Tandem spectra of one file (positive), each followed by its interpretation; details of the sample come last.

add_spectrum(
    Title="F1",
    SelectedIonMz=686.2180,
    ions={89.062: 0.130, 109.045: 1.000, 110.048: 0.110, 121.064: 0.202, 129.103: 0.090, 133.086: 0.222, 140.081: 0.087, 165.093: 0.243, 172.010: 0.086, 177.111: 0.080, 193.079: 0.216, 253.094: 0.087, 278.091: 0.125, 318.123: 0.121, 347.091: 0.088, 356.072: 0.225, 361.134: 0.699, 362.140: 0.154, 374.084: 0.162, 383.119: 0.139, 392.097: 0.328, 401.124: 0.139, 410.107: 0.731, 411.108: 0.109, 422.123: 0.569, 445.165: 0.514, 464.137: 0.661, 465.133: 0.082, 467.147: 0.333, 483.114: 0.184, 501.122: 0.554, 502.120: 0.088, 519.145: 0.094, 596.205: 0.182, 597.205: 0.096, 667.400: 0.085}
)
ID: By mass alone: 140.081 C6H10N3O+, 133.086 C6H13O3+, 129.103 C6H13N2O+. Commonly read as 133.086 (polyethylene glycol unit), though other structures fit. It comes off at 282 s.

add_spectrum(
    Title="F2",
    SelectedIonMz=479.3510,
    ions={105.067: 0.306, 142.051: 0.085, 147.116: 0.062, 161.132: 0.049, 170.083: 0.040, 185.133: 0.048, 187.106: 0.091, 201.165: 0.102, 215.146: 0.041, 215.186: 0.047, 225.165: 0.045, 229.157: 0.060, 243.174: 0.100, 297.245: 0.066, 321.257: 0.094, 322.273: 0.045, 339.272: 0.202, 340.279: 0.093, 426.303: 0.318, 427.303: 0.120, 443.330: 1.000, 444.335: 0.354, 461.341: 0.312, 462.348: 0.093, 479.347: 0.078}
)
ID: Mass differences fit 2 H2O to 443.330. By mass alone: 147.116 C11H15+. It comes off at 287 s.

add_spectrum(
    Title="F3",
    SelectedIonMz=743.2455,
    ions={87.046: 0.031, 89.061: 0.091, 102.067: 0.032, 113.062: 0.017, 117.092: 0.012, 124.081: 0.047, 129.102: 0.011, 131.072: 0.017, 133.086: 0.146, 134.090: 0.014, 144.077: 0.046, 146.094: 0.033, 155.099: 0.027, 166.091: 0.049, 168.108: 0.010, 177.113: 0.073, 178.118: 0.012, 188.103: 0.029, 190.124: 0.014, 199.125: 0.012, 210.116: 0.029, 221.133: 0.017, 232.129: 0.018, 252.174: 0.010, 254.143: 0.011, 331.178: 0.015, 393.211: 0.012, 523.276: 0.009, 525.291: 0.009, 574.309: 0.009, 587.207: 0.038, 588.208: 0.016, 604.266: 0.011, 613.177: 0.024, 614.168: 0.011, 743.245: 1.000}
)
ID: By mass alone: 133.086 C6H13O3+, 129.102 C6H13N2O+. Commonly read as 133.086 (polyethylene glycol unit), though other structures fit. It comes off at 294 s.

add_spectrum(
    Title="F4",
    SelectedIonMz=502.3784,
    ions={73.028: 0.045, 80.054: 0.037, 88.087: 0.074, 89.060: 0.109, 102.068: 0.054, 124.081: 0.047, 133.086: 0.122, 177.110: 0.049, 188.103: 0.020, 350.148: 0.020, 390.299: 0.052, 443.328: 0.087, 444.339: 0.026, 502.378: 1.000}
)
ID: By mass alone: 133.086 C6H13O3+, 89.060 C4H9O2+, 88.087 C3H10N3+, 73.028 C3H5O2+. Commonly read as 133.086 (polyethylene glycol unit), 89.060 (polyethylene glycol unit), though other structures fit. It comes off at 296 s.

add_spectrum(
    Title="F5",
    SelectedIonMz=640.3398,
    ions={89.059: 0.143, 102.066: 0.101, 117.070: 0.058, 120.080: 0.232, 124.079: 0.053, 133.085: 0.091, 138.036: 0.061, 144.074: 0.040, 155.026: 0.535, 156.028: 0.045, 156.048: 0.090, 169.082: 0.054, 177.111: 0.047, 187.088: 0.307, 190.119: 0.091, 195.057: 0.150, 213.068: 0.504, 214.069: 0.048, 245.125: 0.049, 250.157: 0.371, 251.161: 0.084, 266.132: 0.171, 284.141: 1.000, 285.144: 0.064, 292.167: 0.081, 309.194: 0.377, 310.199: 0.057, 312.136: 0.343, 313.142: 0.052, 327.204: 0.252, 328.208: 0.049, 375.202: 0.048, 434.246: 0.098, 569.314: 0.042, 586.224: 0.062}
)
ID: By mass alone: 120.080 C8H10N+, 117.070 C9H9+, 102.066 C3H8N3O+, 89.059 C4H9O2+. Commonly read as 120.080 (phenylalanine immonium), though other structures fit. It comes off at 301 s.

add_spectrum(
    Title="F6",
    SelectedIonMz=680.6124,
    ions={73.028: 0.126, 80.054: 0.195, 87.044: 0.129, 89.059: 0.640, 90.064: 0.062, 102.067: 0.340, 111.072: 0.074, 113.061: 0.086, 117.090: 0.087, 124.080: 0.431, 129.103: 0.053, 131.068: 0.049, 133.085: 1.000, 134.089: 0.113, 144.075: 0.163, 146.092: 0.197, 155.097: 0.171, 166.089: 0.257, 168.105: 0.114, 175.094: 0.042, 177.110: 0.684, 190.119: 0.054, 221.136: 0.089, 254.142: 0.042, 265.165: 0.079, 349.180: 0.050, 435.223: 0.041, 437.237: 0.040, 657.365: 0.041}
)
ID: By mass alone: 146.092 C5H12N3O2+, 144.075 C5H10N3O2+, 89.059 C4H9O2+, 87.044 C4H7O2+, 73.028 C3H5O2+. Commonly read as 89.059 (polyethylene glycol unit), though other structures fit. It comes off at 302 s.

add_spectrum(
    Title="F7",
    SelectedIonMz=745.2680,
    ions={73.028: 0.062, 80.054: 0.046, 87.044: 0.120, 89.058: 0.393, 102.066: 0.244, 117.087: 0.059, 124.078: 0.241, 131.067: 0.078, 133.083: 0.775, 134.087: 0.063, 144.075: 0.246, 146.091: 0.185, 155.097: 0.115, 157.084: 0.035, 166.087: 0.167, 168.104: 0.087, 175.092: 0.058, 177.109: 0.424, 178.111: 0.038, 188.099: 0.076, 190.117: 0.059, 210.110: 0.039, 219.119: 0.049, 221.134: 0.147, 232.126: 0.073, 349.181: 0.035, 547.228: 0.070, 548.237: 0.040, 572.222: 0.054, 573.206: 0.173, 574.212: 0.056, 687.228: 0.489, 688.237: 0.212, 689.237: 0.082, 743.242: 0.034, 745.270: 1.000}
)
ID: By mass alone: 87.044 C4H7O2+, 73.028 C3H5O2+. It comes off at 304 s.

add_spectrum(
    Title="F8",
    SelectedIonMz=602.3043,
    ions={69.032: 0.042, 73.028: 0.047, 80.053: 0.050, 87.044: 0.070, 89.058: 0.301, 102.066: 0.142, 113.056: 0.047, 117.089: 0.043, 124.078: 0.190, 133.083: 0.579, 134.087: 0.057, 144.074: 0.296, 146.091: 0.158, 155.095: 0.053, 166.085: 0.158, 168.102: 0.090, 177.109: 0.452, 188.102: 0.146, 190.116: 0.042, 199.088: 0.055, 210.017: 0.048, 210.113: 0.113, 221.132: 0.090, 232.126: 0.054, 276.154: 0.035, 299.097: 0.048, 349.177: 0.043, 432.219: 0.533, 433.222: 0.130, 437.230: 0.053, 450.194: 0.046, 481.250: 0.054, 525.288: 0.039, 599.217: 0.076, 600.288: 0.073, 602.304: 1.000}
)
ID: By mass alone: 146.091 C5H12N3O2+, 87.044 C4H7O2+, 73.028 C3H5O2+. It comes off at 307 s.

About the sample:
Sample origin: Homo sapiens
Mass spectrometer: maXis
Study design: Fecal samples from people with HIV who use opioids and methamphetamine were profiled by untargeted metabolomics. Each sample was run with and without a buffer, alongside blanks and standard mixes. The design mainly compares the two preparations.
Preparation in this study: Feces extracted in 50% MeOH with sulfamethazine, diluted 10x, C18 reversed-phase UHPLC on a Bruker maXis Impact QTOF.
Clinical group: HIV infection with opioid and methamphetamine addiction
Method: C18 RP-UHPLC, Bruker maXis Impact
Extract: 50% methanol
Treatment: with buffer
Material: feces
Study: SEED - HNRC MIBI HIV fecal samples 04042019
Tags: CMI, SEED, HIV, fecal, Human
